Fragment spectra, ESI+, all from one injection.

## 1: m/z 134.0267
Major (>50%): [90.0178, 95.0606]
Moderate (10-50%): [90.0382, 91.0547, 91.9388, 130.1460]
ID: Best ion formula, uncertain: C4H8NO2S+. This scan alone may not settle the call. Much of the strong signal is not assigned to this ion. The spectrum may be mixed. RT = 3.8 min Collision energy 35.

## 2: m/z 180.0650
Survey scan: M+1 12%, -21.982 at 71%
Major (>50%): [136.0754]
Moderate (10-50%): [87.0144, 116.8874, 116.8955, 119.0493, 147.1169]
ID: Best ion formula, uncertain: C9H10NO3+. Much of the strong signal is not assigned to this ion. RT = 3.0 min Collision energy 35.

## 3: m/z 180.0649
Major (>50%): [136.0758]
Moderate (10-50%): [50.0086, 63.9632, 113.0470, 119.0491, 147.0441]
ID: Best ion formula, uncertain: C9H10NO3+. (p = 0.74) The spectrum may be mixed. RT = 3.4 min Collision energy 35.
Peak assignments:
- 136.0758 = C8H10NO+ loss of CO2
- 119.0491 = C8H7O+ loss of CH3NO2
Structure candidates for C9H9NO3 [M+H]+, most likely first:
- 10% 3,4-dihydro-1,2-benzoxazine-2-carboxylic acid, O=C(O)N1CCc2ccccc2O1
- 5% 4-Acetamidobenzoic acid, CC(=O)Nc1ccc(C(=O)O)cc1
- 85% something else

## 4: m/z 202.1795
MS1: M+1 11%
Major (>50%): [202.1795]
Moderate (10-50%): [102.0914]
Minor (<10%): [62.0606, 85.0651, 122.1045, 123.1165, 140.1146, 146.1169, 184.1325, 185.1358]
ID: Likely 4-Hydroxy-1-(2-hydroxyethyl)-2,2,6,6-tetramethylpiperidine, CC1(C)CC(O)CC(C)(C)N1CCO (C11H23NO2, [M+H]+). (p = 0.78). RT = 3.1 min Collision energy 35.
Peak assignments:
- 202.1795 = C11H24NO2+ precursor
- 146.1169 = C7H16NO2+ loss of C4H8
- 123.1165 = C9H15+ loss of C2H9NO2
- 102.0914 = C5H12NO+ loss of C6H12O
- 85.0651 = C5H9O+ loss of C6H15NO
- 62.0606 = C2H8NO+ loss of C9H16O
Structure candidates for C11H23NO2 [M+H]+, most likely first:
- 78% 4-Hydroxy-1-(2-hydroxyethyl)-2,2,6,6-tetramethylpiperidine, CC1(C)CC(O)CC(C)(C)N1CCO
- 4% 1-(2-hydroxyethyl)-2,2,5,6-tetramethylpiperidin-4-ol, CC1C(O)CC(C)(C)N(CCO)C1C
- 4% 1-(2-hydroxyethyl)-2,2,5,5-tetramethylpiperidin-4-ol, CC1(C)CN(CCO)C(C)(C)CC1O
- 14% something else

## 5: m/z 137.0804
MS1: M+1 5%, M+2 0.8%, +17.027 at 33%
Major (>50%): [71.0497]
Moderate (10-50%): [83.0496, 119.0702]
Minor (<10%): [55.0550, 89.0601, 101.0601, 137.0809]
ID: Likely Pentaerythritol, OCC(CO)(CO)CO (C5H12O4, [M+H]+). (p = 0.73). RT = 4.1 min Collision energy 35.
Peak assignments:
- 137.0809 = C5H13O4+ precursor
- 119.0702 = C5H11O3+ loss of H2O
- 101.0601 = C5H9O2+ loss of 2 H2O
- 89.0601 = C4H9O2+ loss of CH4O2
- 83.0496 = C5H7O+ loss of 3 H2O
- 71.0497 = C4H7O+ loss of CH6O3
Structure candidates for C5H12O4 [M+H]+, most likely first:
- 73% Pentaerythritol, OCC(CO)(CO)CO
- 4% 2-Methylerythritol, CC(O)(CO)C(O)CO
- 23% something else

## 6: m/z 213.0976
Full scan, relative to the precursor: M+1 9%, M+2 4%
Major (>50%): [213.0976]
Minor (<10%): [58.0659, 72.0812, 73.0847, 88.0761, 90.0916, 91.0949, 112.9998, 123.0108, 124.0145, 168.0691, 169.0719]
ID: Ion formula C7H18NO4S+; adduct and structure open. The selected precursor is its M+1 isotope peak. RT = 3.8 min Collision energy 35.

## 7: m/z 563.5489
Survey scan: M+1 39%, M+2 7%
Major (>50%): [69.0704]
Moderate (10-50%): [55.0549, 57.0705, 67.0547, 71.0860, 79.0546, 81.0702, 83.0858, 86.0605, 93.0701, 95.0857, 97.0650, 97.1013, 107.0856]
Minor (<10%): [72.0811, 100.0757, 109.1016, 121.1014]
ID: Best ion formula, uncertain: C36H71N2O2+. This ion alone may not settle the call. (p = 0.62). RT = 3.0 min Collision energy 70.
Peak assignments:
- 121.1014 = C9H13+
- 109.1016 = C8H13+
- 107.0856 = C8H11+
- 100.0757 = C5H10NO+
- 97.1013 = C7H13+
- 97.0650 = C6H9O+
- 95.0857 = C7H11+
- 93.0701 = C7H9+
- 86.0605 = C4H8NO+
- 83.0858 = C6H11+
- 81.0702 = C6H9+
- 79.0546 = C6H7+
- 72.0811 = C4H10N+
- 71.0860 = C5H11+
- 69.0704 = C5H9+
- 67.0547 = C5H7+
- 57.0705 = C4H9+
- 55.0549 = C4H7+

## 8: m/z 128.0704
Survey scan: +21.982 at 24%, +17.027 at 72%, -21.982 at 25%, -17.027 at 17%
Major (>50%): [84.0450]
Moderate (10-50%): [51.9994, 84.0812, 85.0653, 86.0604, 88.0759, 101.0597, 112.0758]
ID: Best ion formula, uncertain: C6H10NO2+. (p = 0.73). RT = 3.3 min Collision energy 35.
Peak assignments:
- 101.0597 = C5H9O2+ loss of HCN
- 86.0604 = C4H8NO+ loss of C2H2O
- 85.0653 = C5H9O+ loss of HNCO
- 84.0812 = C5H10N+ loss of CO2
- 84.0450 = C4H6NO+ loss of C2H4O

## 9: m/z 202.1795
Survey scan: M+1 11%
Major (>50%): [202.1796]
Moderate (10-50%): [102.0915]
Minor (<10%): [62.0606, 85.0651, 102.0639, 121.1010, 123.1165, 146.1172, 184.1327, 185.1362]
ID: Likely 4-Hydroxy-1-(2-hydroxyethyl)-2,2,6,6-tetramethylpiperidine, CC1(C)CC(O)CC(C)(C)N1CCO (C11H23NO2, [M+H]+). (p = 0.78). RT = 2.7 min Collision energy 35.
Peak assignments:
- 202.1796 = C11H24NO2+ precursor
- 146.1172 = C7H16NO2+ loss of C4H8
- 123.1165 = C9H15+ loss of C2H9NO2
- 102.0915 = C5H12NO+ loss of C6H12O
- 85.0651 = C5H9O+ loss of C6H15NO
- 62.0606 = C2H8NO+ loss of C9H16O
Structure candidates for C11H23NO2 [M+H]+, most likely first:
- 78% 4-Hydroxy-1-(2-hydroxyethyl)-2,2,6,6-tetramethylpiperidine, CC1(C)CC(O)CC(C)(C)N1CCO
- 4% 1-(2-hydroxyethyl)-2,2,5,6-tetramethylpiperidin-4-ol, CC1C(O)CC(C)(C)N(CCO)C1C
- 4% 1-(2-hydroxyethyl)-2,2,5,5-tetramethylpiperidin-4-ol, CC1(C)CN(CCO)C(C)(C)CC1O
- 14% something else

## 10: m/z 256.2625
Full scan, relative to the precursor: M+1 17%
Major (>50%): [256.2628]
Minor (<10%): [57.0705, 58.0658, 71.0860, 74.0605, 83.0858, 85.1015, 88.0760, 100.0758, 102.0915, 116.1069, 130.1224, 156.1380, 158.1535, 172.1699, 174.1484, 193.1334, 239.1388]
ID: Likely Palmitamide, CCCCCCCCCCCCCCCC(N)=O or a close isomer (C16H33NO, [M+H]+). Likely class: Fatty Acyls. (p = 0.88). RT = 3.2 min Collision energy 35.
Peak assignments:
- 256.2628 = C16H34NO+ precursor
- 172.1699 = C10H22NO+ loss of C6H12
- 158.1535 = C9H20NO+ loss of C7H14
- 156.1380 = C9H18NO+ loss of C7H16
- 130.1224 = C7H16NO+ loss of C9H18
- 116.1069 = C6H14NO+ loss of C10H20
- 102.0915 = C5H12NO+ loss of C11H22
- 100.0758 = C5H10NO+ loss of C11H24
- 88.0760 = C4H10NO+ loss of C12H24
- 85.1015 = C6H13+ loss of C10H21NO
- 83.0858 = C6H11+ loss of C10H23NO
- 74.0605 = C3H8NO+ loss of C13H26
- 71.0860 = C5H11+ loss of C11H23NO
- 58.0658 = C3H8N+ loss of C13H26O
- 57.0705 = C4H9+ loss of C12H25NO
Structure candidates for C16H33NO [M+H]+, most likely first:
- 88% Palmitamide, CCCCCCCCCCCCCCCC(N)=O
- 12% something else

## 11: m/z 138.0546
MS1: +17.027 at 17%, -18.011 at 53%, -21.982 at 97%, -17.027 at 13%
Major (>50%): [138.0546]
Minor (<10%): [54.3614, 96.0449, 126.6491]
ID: Ion formula C7H8NO2+; adduct and structure open. This scan alone may not settle the call. RT = 3.9 min Collision energy 35.

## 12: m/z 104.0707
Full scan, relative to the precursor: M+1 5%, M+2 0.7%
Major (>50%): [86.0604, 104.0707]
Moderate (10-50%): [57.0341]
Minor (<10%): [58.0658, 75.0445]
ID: Tentatively 3-aminoisobutanoic acid, CC(CN)C(=O)O or a related isomer (C4H9NO2, [M+H]+). (p = 0.70). RT = 3.3 min Collision energy 35.
Peak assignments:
- 104.0707 = C4H10NO2+ precursor
- 86.0604 = C4H8NO+ loss of H2O
- 58.0658 = C3H8N+ loss of CH2O2
- 57.0341 = C3H5O+ loss of CH5NO
Structure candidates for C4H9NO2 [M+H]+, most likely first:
- 40% 3-aminoisobutanoic acid, CC(CN)C(=O)O
- 60% something else

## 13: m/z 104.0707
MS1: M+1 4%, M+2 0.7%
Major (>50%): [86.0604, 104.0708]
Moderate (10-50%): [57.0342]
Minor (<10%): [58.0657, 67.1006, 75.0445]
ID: Tentatively 3-aminoisobutanoic acid, CC(CN)C(=O)O or a related isomer (C4H9NO2, [M+H]+). (p = 0.70). RT = 3.6 min Collision energy 35.
Peak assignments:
- 104.0708 = C4H10NO2+ precursor
- 86.0604 = C4H8NO+ loss of H2O
- 75.0445 = C3H7O2+ loss of CH3N
- 58.0657 = C3H8N+ loss of CH2O2
- 57.0342 = C3H5O+ loss of CH5NO
Structure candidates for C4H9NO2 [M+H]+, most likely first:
- 40% 3-aminoisobutanoic acid, CC(CN)C(=O)O
- 60% something else

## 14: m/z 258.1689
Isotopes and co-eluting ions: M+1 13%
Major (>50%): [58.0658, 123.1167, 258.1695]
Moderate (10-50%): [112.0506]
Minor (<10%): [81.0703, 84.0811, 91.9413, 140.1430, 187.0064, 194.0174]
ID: Best ion formula, uncertain: C13H24NO4+. (p = 0.50). RT = 3.8 min Collision energy 35.
Peak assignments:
- 258.1695 = C13H24NO4+ precursor
- 140.1430 = C9H18N+ loss of C4H6O4
- 123.1167 = C9H15+ loss of C4H9NO4
- 84.0811 = C5H10N+ loss of C8H14O4
- 81.0703 = C6H9+ loss of C7H15NO4
- 58.0658 = C3H8N+
Structure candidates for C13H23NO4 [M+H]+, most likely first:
- 43% 4-oxo-4-(2,2,6,6-tetramethylpiperidin-4-yl)oxybutanoic acid, CC1(C)CC(OC(=O)CCC(=O)O)CC(C)(C)N1
- 57% something else

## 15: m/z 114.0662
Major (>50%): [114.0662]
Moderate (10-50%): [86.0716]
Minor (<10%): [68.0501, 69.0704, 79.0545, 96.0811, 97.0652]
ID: Ion formula C4H8N3O+; adduct and structure open. This scan alone may not settle the call. The spectrum may be mixed. RT = 3.5 min Collision energy 35.

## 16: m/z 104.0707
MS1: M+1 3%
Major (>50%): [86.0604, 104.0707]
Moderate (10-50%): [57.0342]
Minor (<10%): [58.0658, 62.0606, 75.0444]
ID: Tentatively 3-aminoisobutanoic acid, CC(CN)C(=O)O or a related isomer (C4H9NO2, [M+H]+). (p = 0.70). RT = 2.8 min Collision energy 35.
Peak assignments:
- 104.0707 = C4H10NO2+ precursor
- 86.0604 = C4H8NO+ loss of H2O
- 75.0444 = C3H7O2+ loss of CH3N
- 62.0606 = C2H8NO+ loss of C2H2O
- 57.0342 = C3H5O+ loss of CH5NO
Structure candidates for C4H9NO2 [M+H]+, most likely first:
- 40% 3-aminoisobutanoic acid, CC(CN)C(=O)O
- 60% something else

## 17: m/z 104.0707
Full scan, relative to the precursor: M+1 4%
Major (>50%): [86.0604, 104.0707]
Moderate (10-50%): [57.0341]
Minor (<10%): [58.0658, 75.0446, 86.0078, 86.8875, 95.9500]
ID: Tentatively 3-aminoisobutanoic acid, CC(CN)C(=O)O or a related isomer (C4H9NO2, [M+H]+). (p = 0.70). RT = 4.0 min Collision energy 35.
Peak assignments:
- 104.0707 = C4H10NO2+ precursor
- 86.0604 = C4H8NO+ loss of H2O
- 75.0446 = C3H7O2+ loss of CH3N
- 57.0341 = C3H5O+ loss of CH5NO
Structure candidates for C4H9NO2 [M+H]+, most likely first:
- 40% 3-aminoisobutanoic acid, CC(CN)C(=O)O
- 60% something else

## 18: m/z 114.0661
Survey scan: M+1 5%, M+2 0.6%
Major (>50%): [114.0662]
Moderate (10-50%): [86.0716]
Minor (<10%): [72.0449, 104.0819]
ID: Likely Creatinine, CN1CC(=O)NC1=N (C4H7N3O, [M+H]+). (p = 0.71). RT = 3.9 min Collision energy 35.
Peak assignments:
- 114.0662 = C4H8N3O+ precursor
- 86.0716 = C3H8N3+ loss of CO
- 72.0449 = C3H6NO+ loss of CH2N2
Structure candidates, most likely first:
- 71% Creatinine, CN1CC(=O)NC1=N as [M+H]+
- 5% Creatine, CN(CC(=O)O)C(=N)N as [M+H-H2O]+
- 24% something else

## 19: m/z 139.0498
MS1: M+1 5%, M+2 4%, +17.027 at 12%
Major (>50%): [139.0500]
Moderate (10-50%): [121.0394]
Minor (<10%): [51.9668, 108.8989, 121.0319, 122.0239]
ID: Likely formula C6H6N2O2 ([M+H]+, ion C6H7N2O2+). (p = 0.77). RT = 3.5 min Collision energy 35.
Peak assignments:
- 139.0500 = C6H7N2O2+ precursor
- 122.0239 = C6H4NO2+ loss of NH3
- 121.0394 = C6H5N2O+ loss of H2O
Structure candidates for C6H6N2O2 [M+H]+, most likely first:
- 30% Urocanic acid, O=C(O)C=Cc1cnc[nH]1
- 20% 6-aminonicotinic acid, Nc1ccc(C(=O)O)cn1
- 8% Nicoxamat, O=C(NO)c1cccnc1
- 7% N=c1c(=N)c(=CO)c1=CO
- 35% something else

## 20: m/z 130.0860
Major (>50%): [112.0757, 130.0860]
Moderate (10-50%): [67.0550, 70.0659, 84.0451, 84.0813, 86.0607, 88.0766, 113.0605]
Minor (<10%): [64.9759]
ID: Likely formula C6H11NO2 ([M+H]+, ion C6H12NO2+). (p = 0.85) The spectrum may be mixed. RT = 2.7 min Collision energy 35.
Peak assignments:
- 130.0860 = C6H12NO2+ precursor
- 113.0605 = C6H9O2+ loss of NH3
- 112.0757 = C6H10NO+ loss of H2O
- 88.0766 = C4H10NO+ loss of C2H2O
- 86.0607 = C4H8NO+ loss of C2H4O
- 84.0813 = C5H10N+ loss of CH2O2
- 84.0451 = C4H6NO+ loss of C2H6O
- 70.0659 = C4H8N+ loss of C2H4O2
- 67.0550 = C5H7+ loss of CH5NO2

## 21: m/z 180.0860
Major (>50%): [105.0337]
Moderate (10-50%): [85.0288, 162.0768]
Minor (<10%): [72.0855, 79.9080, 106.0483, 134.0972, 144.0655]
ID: Best ion formula, uncertain: C6H14NO5+. Much of the strong signal is not assigned to this ion. The spectrum may be mixed. RT = 3.6 min Collision energy 35.

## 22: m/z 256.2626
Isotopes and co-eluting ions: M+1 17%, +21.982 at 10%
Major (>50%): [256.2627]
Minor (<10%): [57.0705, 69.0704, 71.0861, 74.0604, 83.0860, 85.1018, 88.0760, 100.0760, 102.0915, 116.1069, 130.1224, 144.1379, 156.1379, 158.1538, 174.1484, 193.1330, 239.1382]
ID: Likely Palmitamide, CCCCCCCCCCCCCCCC(N)=O or a close isomer (C16H33NO, [M+H]+). (p = 0.88). RT = 2.8 min Collision energy 35.
Peak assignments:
- 256.2627 = C16H34NO+ precursor
- 158.1538 = C9H20NO+ loss of C7H14
- 156.1379 = C9H18NO+ loss of C7H16
- 144.1379 = C8H18NO+ loss of C8H16
- 130.1224 = C7H16NO+ loss of C9H18
- 116.1069 = C6H14NO+ loss of C10H20
- 102.0915 = C5H12NO+ loss of C11H22
- 100.0760 = C5H10NO+ loss of C11H24
- 88.0760 = C4H10NO+ loss of C12H24
- 85.1018 = C6H13+ loss of C10H21NO
- 83.0860 = C6H11+ loss of C10H23NO
- 74.0604 = C3H8NO+ loss of C13H26
- 71.0861 = C5H11+ loss of C11H23NO
- 69.0704 = C5H9+ loss of C11H25NO
- 57.0705 = C4H9+ loss of C12H25NO
Structure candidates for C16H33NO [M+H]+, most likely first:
- 88% Palmitamide, CCCCCCCCCCCCCCCC(N)=O
- 12% something else

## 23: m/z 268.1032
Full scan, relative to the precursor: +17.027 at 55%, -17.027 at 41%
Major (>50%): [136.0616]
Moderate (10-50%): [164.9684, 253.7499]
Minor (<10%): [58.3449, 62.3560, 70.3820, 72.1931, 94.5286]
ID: Likely formula C10H13N5O4 ([M+H]+, ion C10H14N5O4+). (p = 0.73). RT = 3.4 min Collision energy 35.
Peak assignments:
- 136.0616 = C5H6N5+ loss of C5H8O4
Structure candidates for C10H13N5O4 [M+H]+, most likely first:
- 27% Adenosine, Nc1ncnc2c1ncn2C1OC(CO)C(O)C1O
- 4% 2-(hydroxymethyl)-5-(2-imino-1H-purin-9-yl)oxolane-3,4-diol, N=c1nc2c(c[nH]1)ncn2C1OC(CO)C(O)C1O
- 69% something else

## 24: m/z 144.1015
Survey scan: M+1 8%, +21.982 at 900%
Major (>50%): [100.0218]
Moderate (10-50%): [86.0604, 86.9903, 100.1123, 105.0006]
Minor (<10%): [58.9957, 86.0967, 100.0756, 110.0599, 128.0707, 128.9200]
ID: Ion formula C7H14NO2+; adduct and structure open. Much of the strong signal is not assigned to this ion. RT = 4.2 min Collision energy 35.

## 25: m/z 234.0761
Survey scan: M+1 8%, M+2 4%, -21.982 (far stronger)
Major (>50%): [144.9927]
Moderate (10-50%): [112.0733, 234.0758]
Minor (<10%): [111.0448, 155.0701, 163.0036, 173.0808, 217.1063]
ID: [M+Na]+ of C7H17NO4S; best candidate, uncertain: C[N+](C)(CCO)CCCS(=O)(=O)[O-]. Likely class: Organic sulfonic acids and derivatives. (p = 0.58). RT = 4.1 min Collision energy 35.
Peak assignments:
- 234.0758 = C7H17NNaO4S+ precursor
- 163.0036 = C3H8NaO4S+ loss of C4H9N
- 144.9927 = C3H6NaO3S+ loss of C4H11NO
- 112.0733 = C4H11NNaO+ loss of C3H6O3S
Structure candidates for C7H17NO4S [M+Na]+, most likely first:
- 58% C[N+](C)(CCO)CCCS(=O)(=O)[O-]
- 42% something else

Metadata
Species: Mus musculus
Instrument: Thermo Q Exactive Orbitrap
Study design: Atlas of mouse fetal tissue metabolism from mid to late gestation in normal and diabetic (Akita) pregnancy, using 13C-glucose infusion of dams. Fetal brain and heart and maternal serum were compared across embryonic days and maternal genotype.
Genotype: wild type dam
Material: maternal serum
Health: normal pregnancy (euglycemic)
Time: embryonic day 18
Treatment: 13C-glucose infusion of dam for 3 hours
Study: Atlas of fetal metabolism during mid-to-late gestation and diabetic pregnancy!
